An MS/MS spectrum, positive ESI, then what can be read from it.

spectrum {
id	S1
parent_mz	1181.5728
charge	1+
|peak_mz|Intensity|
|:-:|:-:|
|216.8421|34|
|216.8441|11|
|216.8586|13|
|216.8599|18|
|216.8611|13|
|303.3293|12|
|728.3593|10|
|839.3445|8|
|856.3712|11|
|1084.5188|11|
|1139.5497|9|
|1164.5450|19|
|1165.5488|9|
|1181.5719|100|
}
Not annotated. Observed at 971 s.

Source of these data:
Sample origin: Vipera
Acquired on: Q Exactive HF
Preparation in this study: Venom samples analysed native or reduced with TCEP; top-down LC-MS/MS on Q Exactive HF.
Study design: Top-down proteomics of venoms from twelve Turkish viper species. Each venom was analysed native and after reduction with TCEP to characterise venom proteoforms including disulfide-bonded ones.
Treatment: native (not reduced)
Material: venom
Project: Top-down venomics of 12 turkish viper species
Tags: Venom, Top-down proteomics, Top-down venomics
Repository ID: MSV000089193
